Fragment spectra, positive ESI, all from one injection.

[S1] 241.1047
241.105   999 "C10H18NaO5+ (precursor)"
59.050   135 "C3H7O+"
99.044   127 "C5H7O2+"
207.102   114
107.086   60 "C8H11+"
125.096   60 "C8H13O+"
179.107   55
183.102   54 "C10H15O3+ (loss of H3NaO2)"
161.096   44
119.086   44 "C9H11+"
123.081   41 "C8H11O+"
95.049   35 "C6H7O+"
71.049   34 "C4H7O+"
225.112   34
165.091   33 "C10H13O2+ (loss of H5NaO3)"
121.101   30 "C9H13+"
147.081   30 "C10H11O+ (loss of H7NaO4)"
101.060   29 "C5H9O2+"
149.096   25 "C10H13O+ (loss of H5NaO4)"
81.070   25 "C6H9+"
207.138   25
97.065   24 "C6H9O+"
137.096   23 "C9H13O+"
223.133   22
109.065   22 "C7H9O+"
93.070   21 "C7H9+"
189.091   21
95.086   21 "C7H11+"
161.133   21
205.122   21
143.107   20 "C8H15O2+ (loss of C2H3NaO3)"
133.101   19
151.112   17
105.070   16 "C8H9+"
111.044   15 "C6H7O2+"
55.055   14 "C4H7+"
Tentative composition C10H18NaO5+. RT = 167 s

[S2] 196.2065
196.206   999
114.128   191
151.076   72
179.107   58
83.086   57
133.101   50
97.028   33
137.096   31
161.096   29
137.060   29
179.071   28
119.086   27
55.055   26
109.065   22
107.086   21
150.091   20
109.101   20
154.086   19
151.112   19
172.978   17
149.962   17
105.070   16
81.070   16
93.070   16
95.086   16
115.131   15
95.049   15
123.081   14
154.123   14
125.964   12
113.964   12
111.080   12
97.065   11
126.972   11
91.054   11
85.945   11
Likely N,N-Dicyclohexylmethylamine, CN(C1CCCCC1)C1CCCCC1 (C13H25N, [M+H]+). RT = 167 s

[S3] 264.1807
228.168   999
110.105   821
210.157   781
99.044   635 "C5H7O2+"
109.101   620 "C8H13+"
128.115   539
127.112   500 "C8H15O+"
93.070   496 "C7H9+"
85.065   475 "C5H9O+"
122.071   452
113.060   407 "C6H9O2+"
152.115   387
59.050   360 "C3H7O+"
123.080   325 "C8H11O+"
247.133   295
121.101   282 "C9H13+"
101.060   255 "C5H9O2+"
109.065   251 "C7H9O+"
221.115   245
205.123   230
183.102   221 "C10H15O3+ (loss of C2H11NO2)"
124.084   200
71.049   193 "C4H7O+"
151.112   188 "C10H15O+"
192.147   185
229.123   183
229.170   180
207.102   162
181.086   156
189.091   155
55.055   149 "C4H7+"
83.049   147 "C5H7O+"
107.086   145 "C8H11+"
105.070   144 "C8H9+"
131.071   134 "C6H11O3+"
187.112   130
Tentative composition C12H26NO5+. A better scan would help confirm this. RT = 168 s

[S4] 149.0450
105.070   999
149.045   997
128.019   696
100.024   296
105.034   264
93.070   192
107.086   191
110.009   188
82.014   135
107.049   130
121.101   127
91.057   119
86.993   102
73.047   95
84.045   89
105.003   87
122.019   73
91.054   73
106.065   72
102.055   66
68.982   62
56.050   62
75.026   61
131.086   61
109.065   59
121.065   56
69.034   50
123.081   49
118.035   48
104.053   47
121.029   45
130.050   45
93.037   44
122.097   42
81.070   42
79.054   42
Small ions: 84.045 C4H6NO+, 56.050 C3H6N+. RT = 169 s

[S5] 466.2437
249.112   999 "C14H17O4+"
217.122   288 "C14H17O2+"
253.143   236 "C14H21O4+"
235.133   188 "C14H19O3+"
250.116   165
121.065   123 "C8H9O+"
89.060   69 "C4H9O2+"
199.112   68 "C14H15O+"
211.133   63 "C12H19O3+"
193.123   62 "C12H17O2+"
109.065   54 "C7H9O+"
86.097   53
133.086   52 "C6H13O3+"
147.117   51 "C11H15+"
99.044   48 "C5H7O2+"
84.081   44
189.128   40 "C13H17O+"
70.065   40
187.076   39
157.086   38
139.076   36
97.065   36
271.153   35
137.060   31
151.075   30
116.071   30
161.133   29
166.086   28
73.029   27
219.102   26
81.070   26
95.049   26
229.143   25
55.055   25
125.060   24
107.086   23
Tentative composition C24H36NO8+. RT = 170 s

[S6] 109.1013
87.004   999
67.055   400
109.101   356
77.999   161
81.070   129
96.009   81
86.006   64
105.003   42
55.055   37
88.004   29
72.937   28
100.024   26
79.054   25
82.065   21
The ion is C8H13+. A better scan would help confirm this. Much of the strong signal is not assigned to this ion. RT = 172 s

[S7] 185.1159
126.092   999
185.115   413
121.101   366 "C9H13+ (loss of CH2O2 + H2O)"
149.096   338 "C10H13O+ (loss of 2 H2O)"
84.960   326
109.065   314 "C7H9O+ (loss of C3H8O2)"
107.086   305 "C8H11+ (loss of C2H6O3)"
139.112   286 "C9H15O+ (loss of CH2O2)"
167.107   259 "C10H15O2+ (loss of H2O)"
81.070   250 "C6H9+"
83.086   250 "C6H11+"
71.049   199 "C4H7O+"
125.096   196 "C8H13O+ (loss of C2H4O2)"
93.070   179 "C7H9+ (loss of C3H8O3)"
153.055   159
117.980   130
55.055   128 "C4H7+"
95.086   128 "C7H11+ (loss of C3H6O3)"
123.081   128 "C8H11O+ (loss of C2H6O2)"
126.055   124
97.065   121 "C6H9O+ (loss of C4H8O2)"
114.956   120
79.054   117 "C6H7+"
123.117   112 "C9H15+ (loss of CH2O3)"
69.070   89 "C5H9+"
116.972   83
131.086   83 "C10H11+ (loss of 3 H2O)"
125.060   79 "C7H9O2+ (loss of C3H8O)"
163.940   77
83.049   76 "C5H7O+"
124.120   75
69.034   66 "C4H5O+"
111.081   65 "C7H11O+ (loss of C3H6O2)"
111.044   65 "C6H7O2+ (loss of C4H10O)"
84.045   65
127.076   64 "C7H11O2+ (loss of C3H6O)"
The ion is C10H17O3+. RT = 172 s

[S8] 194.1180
194.118   999 "C11H16NO2+ (precursor)"
138.128   531 "C9H16N+ (loss of C2O2)"
166.123   439 "C10H16NO+ (loss of CO)"
124.112   320 "C8H14N+ (loss of C3H2O2)"
152.107   273 "C9H14NO+ (loss of C2H2O)"
97.101   265 "C7H13+ (loss of C4H3NO2)"
55.055   196 "C4H7+"
98.060   180 "C5H8NO+ (loss of C6H8O)"
69.070   106 "C5H9+"
107.086   84 "C8H11+ (loss of C3H5NO2)"
89.060   68
108.081   66 "C7H10N+ (loss of C4H6O2)"
170.973   65
121.101   60 "C9H13+ (loss of C2H3NO2)"
139.132   59
124.076   55 "C7H10NO+ (loss of C4H6O)"
135.044   54 "C8H7O2+ (loss of C3H9N)"
167.126   53
95.086   51 "C7H11+ (loss of C4H5NO2)"
93.070   50 "C7H9+"
149.096   46 "C10H13O+ (loss of CH3NO)"
135.117   44 "C10H15+ (loss of CHNO2)"
110.060   40 "C6H8NO+ (loss of C5H8O)"
109.065   40 "C7H9O+ (loss of C4H7NO)"
135.081   38 "C9H11O+ (loss of C2H5NO)"
81.070   37 "C6H9+"
141.971   36
113.964   35
148.112   33 "C10H14N+ (loss of CH2O2)"
119.086   32 "C9H11+ (loss of C2H5NO2)"
159.117   31
149.962   30
79.054   29 "C6H7+"
142.978   28
96.081   28 "C6H10N+ (loss of C5H6O2)"
131.086   27 "C10H11+ (loss of CH5NO2)"
Tentative composition C11H16NO2+. A better scan would help confirm this. RT = 173 s
